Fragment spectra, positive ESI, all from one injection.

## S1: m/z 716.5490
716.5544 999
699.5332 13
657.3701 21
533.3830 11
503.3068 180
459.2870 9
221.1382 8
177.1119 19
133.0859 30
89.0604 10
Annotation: Tentatively CCCCCCCCCCCCCCOCCOCCOCCOCCOCCOCCOCCOCCOCCOCCOCCO or a related isomer (C36H74O12, [M+NH4]+). Likely class: Organooxygen compounds. (p = 0.61). Retention time: 2.1 min.
Assigned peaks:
- 716.5544: C36H78NO12+ precursor
- 503.3068: C22H47O12+
- 221.1382: C10H21O5+
- 177.1119: C8H17O4+
- 133.0859: C6H13O3+
- 89.0604: C4H9O2+
Candidates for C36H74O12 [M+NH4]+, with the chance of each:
- CCCCCCCCCCCCCCOCCOCCOCCOCCOCCOCCOCCOCCOCCOCCOCCO, p=0.61
- not listed, p=0.39

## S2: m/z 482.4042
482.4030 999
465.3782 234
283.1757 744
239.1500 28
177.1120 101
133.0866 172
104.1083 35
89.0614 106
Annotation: Losses from the precursor: NH3 to 465.3782. By mass alone: 133.0866 C6H13O3+. Possible markers: 133.0866 (polyethylene glycol unit). Retention time: 2.0 min.

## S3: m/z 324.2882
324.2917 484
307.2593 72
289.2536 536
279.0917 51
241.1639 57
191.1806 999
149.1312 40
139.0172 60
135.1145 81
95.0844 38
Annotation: Ranked ion formulas (unconfirmed): C20H38NO2+ (score 0.67, explains 43%). If C20H38NO2+: assigned ions: 289.2536 C20H33O+, 191.1806 C14H23+. Retention time: 2.0 min.

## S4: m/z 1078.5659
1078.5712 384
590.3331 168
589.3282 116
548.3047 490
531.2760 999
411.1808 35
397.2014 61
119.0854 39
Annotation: Best ion formula, uncertain: C66H80NO12+. Another ion of the same compound would help confirm this. Some main peaks are unassigned, so the spectrum may be mixed. Retention time: 2.1 min.

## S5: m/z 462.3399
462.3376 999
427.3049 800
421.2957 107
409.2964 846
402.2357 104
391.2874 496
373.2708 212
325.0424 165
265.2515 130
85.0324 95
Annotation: Losses from the precursor: H2O + NH3 to 427.3049. Retention time: 2.3 min.

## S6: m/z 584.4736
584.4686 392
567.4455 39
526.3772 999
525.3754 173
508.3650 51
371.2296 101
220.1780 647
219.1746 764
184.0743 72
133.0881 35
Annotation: Best ion formula, uncertain: C30H66NO9+. Retention time: 2.4 min.

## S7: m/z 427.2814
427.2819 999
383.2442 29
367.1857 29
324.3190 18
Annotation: Ion formula C25H40NaO4+; adduct and structure open. Another ion of the same compound would help confirm this. Retention time: 2.3 min.

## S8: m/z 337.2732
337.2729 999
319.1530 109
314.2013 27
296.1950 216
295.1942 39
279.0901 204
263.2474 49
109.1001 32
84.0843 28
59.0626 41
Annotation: Best ion formula, uncertain: C21H37O3+. Retention time: 2.2 min.

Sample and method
Run type: pooled QC
Method: positive mode
Study: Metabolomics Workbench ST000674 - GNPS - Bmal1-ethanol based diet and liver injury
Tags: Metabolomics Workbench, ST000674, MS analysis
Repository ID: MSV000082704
